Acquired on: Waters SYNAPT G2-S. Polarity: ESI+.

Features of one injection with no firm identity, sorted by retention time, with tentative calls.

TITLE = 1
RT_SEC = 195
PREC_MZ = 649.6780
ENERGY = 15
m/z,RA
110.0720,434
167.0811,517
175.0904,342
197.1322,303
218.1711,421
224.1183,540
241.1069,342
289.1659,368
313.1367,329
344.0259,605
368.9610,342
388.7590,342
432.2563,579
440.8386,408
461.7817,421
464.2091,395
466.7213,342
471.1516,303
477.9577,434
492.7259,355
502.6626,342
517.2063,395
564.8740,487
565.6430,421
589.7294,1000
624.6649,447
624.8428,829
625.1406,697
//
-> No annotation. The spectrum may be mixed.

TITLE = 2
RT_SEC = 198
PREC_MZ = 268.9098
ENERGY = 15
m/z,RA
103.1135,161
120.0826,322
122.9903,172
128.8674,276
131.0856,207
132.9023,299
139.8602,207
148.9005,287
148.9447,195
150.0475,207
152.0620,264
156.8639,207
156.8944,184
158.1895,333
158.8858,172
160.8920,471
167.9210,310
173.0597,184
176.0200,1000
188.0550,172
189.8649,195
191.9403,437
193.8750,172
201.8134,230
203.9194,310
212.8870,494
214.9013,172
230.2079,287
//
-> Unknown.

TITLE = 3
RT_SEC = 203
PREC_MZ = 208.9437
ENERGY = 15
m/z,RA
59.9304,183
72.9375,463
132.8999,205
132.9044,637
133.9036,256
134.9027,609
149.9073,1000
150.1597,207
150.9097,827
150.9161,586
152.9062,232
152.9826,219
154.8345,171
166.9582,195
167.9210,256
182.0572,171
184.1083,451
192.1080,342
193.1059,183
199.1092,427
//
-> Likely inorganic or metal-containing ion. This scan alone may not settle the call. Confidence 0.78.

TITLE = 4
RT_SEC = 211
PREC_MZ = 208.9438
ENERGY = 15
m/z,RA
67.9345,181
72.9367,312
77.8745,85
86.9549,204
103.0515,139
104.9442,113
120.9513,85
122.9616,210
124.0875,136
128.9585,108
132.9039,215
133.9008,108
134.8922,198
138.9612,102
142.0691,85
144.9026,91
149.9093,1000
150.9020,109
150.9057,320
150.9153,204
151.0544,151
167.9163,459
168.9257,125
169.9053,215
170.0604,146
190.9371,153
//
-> Likely inorganic or metal-containing ion. This scan alone may not settle the call. Confidence 0.78.

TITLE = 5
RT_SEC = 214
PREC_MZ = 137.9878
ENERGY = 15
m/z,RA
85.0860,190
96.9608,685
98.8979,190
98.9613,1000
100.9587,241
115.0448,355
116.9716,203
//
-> Likely inorganic or metal-containing ion. This scan alone may not settle the call. Confidence 0.78.

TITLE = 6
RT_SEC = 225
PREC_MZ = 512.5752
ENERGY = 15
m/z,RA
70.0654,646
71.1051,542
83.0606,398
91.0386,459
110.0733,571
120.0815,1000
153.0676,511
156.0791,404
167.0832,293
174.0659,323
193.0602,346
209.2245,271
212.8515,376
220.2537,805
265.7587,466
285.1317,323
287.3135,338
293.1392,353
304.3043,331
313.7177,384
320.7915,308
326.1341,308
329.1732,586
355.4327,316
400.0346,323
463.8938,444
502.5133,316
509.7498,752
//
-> Likely multiply charged ion. Another ion of the same compound would help confirm this. Confidence 0.90. The spectrum may be mixed.

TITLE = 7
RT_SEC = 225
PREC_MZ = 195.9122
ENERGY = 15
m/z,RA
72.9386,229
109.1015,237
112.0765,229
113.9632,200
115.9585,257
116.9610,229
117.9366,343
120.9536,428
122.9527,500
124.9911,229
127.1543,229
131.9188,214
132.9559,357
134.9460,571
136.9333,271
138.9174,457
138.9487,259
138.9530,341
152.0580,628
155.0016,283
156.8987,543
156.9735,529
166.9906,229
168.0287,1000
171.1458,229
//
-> Unknown.

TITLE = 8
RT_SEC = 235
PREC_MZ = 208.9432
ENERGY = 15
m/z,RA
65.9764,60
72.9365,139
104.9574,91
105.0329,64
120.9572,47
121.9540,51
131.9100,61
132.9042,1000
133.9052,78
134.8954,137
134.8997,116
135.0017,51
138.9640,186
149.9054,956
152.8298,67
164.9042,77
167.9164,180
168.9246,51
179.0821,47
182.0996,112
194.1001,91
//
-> Likely inorganic or metal-containing ion. Confidence 0.80.

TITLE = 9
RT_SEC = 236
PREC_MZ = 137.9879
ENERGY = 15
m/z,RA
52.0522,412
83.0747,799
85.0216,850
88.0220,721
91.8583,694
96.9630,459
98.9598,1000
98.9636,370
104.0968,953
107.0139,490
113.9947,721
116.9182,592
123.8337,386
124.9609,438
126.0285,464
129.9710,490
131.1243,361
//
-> Likely inorganic or metal-containing ion. This scan alone may not settle the call. Confidence 0.78.

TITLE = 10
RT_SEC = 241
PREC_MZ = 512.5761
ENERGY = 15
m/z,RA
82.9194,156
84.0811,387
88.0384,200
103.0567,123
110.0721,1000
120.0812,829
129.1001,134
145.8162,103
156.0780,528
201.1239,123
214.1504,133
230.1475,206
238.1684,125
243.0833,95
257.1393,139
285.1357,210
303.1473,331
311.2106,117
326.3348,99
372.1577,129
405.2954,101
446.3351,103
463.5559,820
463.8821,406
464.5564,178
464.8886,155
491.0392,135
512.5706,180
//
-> Likely multiply charged ion. Another ion of the same compound would help confirm this. Confidence 0.90. The spectrum may be mixed.

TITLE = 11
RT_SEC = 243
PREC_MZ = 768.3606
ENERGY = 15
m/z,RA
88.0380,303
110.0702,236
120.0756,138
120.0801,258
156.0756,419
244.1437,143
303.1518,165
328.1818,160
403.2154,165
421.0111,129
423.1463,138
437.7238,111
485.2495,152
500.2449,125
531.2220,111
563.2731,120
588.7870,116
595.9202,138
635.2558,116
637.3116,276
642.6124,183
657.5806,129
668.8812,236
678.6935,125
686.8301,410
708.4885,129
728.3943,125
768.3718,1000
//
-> Likely multiply charged ion. Another ion of the same compound would help confirm this. Confidence 0.90. The spectrum may be mixed.

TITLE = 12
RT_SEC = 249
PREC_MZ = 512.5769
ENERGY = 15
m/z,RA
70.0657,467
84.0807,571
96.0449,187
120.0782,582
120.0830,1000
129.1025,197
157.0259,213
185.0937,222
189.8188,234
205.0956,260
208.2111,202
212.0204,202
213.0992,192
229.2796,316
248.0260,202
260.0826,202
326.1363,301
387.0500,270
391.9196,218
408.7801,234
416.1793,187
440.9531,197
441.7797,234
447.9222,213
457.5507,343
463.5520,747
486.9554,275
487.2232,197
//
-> No confident match or formula. The spectrum may be mixed.

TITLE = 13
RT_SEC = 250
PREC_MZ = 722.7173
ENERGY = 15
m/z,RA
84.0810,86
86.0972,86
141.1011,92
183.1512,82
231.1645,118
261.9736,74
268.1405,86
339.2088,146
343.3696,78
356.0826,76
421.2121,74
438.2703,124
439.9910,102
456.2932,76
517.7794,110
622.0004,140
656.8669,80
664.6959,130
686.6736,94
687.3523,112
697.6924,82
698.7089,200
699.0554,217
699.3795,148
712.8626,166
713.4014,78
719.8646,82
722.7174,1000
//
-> Likely multiply charged ion. Another ion of the same compound would help confirm this. Confidence 0.90. The spectrum may be mixed.

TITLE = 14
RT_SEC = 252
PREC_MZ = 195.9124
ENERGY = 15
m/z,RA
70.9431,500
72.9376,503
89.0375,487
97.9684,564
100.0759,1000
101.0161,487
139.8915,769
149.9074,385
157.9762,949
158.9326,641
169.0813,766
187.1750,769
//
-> Likely inorganic or metal-containing ion. This scan alone may not settle the call. Confidence 0.77.

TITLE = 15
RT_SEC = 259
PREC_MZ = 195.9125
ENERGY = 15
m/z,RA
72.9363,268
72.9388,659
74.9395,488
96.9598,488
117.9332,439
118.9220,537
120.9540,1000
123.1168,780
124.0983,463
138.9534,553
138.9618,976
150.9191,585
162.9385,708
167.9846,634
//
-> Likely inorganic or metal-containing ion. This scan alone may not settle the call. Confidence 0.76.

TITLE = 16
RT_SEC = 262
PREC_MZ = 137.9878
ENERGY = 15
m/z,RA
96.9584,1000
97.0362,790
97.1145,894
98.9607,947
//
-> Likely inorganic or metal-containing ion. This scan alone may not settle the call. Confidence 0.78.

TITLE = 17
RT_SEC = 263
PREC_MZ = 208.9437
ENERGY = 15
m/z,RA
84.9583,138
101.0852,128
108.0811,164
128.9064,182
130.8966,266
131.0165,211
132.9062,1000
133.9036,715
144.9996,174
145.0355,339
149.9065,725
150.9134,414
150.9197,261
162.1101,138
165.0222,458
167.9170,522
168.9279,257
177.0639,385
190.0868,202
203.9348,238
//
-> Likely inorganic or metal-containing ion. This scan alone may not settle the call. Confidence 0.78.

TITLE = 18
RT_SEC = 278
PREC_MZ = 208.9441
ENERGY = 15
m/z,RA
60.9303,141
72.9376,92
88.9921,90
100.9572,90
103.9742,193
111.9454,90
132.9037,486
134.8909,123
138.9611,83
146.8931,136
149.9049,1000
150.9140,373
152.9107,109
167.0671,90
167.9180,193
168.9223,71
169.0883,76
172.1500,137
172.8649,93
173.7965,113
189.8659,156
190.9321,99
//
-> Likely inorganic or metal-containing ion. This scan alone may not settle the call. Confidence 0.78.

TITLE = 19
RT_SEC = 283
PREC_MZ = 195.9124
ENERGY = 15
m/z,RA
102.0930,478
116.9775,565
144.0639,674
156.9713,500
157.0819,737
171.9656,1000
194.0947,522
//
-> Likely inorganic or metal-containing ion. This scan alone may not settle the call. Confidence 0.78.
